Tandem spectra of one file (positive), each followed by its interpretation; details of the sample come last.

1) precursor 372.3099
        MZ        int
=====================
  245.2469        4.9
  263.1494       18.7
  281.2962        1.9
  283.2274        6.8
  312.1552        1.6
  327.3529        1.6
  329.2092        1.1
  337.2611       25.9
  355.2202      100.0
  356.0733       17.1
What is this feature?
Best ion formula, uncertain: C21H42NO4+. Much of the strong signal is not assigned to this ion. Elutes at 8.5 min.

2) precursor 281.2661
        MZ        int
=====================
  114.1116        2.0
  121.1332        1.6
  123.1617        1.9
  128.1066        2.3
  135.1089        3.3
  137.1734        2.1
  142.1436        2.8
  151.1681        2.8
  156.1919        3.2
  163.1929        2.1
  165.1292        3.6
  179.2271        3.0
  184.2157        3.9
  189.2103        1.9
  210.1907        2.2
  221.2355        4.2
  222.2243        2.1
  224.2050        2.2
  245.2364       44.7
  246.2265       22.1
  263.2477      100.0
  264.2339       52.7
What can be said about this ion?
Best ion formula, uncertain: C18H34NO+. The selected precursor is its M+1 isotope peak. Elutes at 8.8 min.

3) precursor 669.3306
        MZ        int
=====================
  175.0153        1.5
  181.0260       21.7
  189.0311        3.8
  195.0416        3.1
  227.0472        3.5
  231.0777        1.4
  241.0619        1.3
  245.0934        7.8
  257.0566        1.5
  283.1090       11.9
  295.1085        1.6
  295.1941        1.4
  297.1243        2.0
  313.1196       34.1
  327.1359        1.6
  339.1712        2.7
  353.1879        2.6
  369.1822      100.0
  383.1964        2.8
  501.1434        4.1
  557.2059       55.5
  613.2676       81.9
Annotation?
Neutral losses: C4H8 to 613.2676. Formula candidates: C41H46N2NaO5+ (100% of fragment height). Elutes at 8.9 min.

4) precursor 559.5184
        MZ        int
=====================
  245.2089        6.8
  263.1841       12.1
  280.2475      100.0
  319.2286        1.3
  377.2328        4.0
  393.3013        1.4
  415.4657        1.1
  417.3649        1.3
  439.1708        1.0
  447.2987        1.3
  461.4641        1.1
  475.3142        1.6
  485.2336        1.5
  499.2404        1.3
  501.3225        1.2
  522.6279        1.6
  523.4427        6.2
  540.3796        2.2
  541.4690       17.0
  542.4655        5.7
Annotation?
Best ion formula, uncertain: C36H67N2O2+. This scan alone may not settle the call. Much of the strong signal is not assigned to this ion. Elutes at 8.5 min.

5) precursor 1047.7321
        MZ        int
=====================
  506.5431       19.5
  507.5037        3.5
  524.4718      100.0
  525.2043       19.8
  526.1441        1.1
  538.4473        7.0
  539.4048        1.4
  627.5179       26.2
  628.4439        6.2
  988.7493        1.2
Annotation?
Composition C52H109N2O14P2+; not identified further. This scan alone may not settle the call. Much of the strong signal is not assigned to this ion. Elutes at 9.0 min.

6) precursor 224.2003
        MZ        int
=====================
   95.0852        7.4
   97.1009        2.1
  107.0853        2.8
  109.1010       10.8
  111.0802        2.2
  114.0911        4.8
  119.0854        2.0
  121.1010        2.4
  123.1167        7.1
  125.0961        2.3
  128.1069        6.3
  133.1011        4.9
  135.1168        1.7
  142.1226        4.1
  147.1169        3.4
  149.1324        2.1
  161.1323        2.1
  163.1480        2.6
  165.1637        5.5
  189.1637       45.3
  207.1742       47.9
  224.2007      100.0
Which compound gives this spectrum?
A weak lead: FA 14:2 amide, C14H25NO, [M+H]+. Elutes at 8.3 min.
Peaks:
  95.0852: C7H11+
  97.1009: C7H13+
  107.0853: C8H11+
  109.1010: C8H13+
  111.0802: C7H11O+
  114.0911: C6H12NO+
  119.0854: C9H11+
  121.1010: C9H13+
  123.1167: C9H15+
  125.0961: C8H13O+
  128.1069: C7H14NO+
  142.1226: C8H16NO+
  147.1169: C11H15+
  149.1324: C11H17+
  161.1323: C12H17+
  163.1480: C12H19+
  165.1637: C12H21+
  189.1637: C14H21+
  207.1742: C14H23O+
  224.2007: C14H26NO+ (precursor)

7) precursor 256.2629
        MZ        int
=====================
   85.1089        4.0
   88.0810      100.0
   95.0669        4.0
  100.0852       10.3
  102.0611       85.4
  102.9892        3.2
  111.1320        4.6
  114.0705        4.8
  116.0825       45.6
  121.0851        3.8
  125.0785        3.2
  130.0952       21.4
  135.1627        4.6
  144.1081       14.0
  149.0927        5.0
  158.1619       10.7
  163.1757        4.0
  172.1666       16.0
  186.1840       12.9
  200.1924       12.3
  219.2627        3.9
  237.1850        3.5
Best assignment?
Best ion formula, uncertain: C16H34NO+. This scan alone may not settle the call. Elutes at 9.0 min.

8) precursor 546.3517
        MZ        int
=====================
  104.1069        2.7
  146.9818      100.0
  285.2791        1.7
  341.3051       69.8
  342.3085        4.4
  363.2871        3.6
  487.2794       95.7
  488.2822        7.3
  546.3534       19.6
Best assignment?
A weak lead: LPC 18:0, C26H54NO7P, [M+Na]+. Elutes at 8.6 min.
Peaks:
  146.9818: C2H5NaO4P+
  341.3051: C21H41O3+
  487.2794: C23H45NaO7P+
  546.3534: C26H54NNaO7P+ (precursor)

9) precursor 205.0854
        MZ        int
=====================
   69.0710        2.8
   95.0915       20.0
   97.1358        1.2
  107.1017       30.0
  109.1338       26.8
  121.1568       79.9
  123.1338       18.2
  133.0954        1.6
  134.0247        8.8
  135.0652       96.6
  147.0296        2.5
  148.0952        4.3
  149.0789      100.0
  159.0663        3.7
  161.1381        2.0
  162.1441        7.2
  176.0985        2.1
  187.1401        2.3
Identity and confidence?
Composition C12H13O3+; not identified further. This scan alone may not settle the call. Much of the strong signal is not assigned to this ion. Elutes at 8.3 min.

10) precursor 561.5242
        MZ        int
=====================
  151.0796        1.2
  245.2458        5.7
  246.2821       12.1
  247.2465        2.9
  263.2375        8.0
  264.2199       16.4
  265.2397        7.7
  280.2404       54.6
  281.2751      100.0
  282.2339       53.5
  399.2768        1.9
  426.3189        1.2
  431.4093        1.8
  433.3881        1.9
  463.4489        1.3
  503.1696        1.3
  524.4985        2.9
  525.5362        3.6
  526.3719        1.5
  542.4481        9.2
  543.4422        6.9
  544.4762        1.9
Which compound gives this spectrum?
Best ion formula, uncertain: C36H67N2O2+. The selected precursor is its M+2 isotope peak. Elutes at 8.2 min.

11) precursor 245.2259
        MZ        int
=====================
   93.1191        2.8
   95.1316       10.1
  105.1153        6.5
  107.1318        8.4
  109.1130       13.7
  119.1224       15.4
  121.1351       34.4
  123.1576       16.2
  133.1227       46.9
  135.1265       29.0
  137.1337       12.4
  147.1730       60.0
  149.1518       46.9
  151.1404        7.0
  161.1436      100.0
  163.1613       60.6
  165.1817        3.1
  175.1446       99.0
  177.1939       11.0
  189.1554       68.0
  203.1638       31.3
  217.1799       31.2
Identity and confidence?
Composition C18H29+; not identified further. Possibly formed in the source. Much of the strong signal is not assigned to this ion. Elutes at 8.2 min.

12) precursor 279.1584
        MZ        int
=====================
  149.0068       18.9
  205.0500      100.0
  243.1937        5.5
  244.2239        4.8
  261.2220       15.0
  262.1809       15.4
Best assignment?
Best ion formula, uncertain: C16H23O4+. This scan alone may not settle the call. Much of the strong signal is not assigned to this ion. Elutes at 7.8 min.

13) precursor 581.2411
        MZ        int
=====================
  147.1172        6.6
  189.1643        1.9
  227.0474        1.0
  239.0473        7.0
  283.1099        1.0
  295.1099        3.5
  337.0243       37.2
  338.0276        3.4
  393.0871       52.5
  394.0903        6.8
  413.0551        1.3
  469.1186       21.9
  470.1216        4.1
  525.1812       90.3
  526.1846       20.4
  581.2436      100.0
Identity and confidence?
Neutral losses: C4H8 to 525.1812. By mass alone: 147.1172 C11H15+. Elutes at 7.8 min.

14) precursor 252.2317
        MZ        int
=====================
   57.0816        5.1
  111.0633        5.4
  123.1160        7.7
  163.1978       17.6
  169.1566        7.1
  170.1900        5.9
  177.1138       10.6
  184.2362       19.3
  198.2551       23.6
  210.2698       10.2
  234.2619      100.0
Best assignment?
Best ion formula, uncertain: C16H30NO+. This scan alone may not settle the call. Elutes at 8.6 min.

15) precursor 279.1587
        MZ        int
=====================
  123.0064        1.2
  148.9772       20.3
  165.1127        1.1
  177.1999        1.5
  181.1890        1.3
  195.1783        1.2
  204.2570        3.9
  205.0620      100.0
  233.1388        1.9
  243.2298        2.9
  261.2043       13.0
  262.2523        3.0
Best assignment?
Composition C16H23O4+; not identified further. This scan alone may not settle the call. Much of the strong signal is not assigned to this ion. Elutes at 8.4 min.

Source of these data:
Species: Homo sapiens
Extract: modified Folch chloroform/methanol
Method: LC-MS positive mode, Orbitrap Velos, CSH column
Material: plasma
Data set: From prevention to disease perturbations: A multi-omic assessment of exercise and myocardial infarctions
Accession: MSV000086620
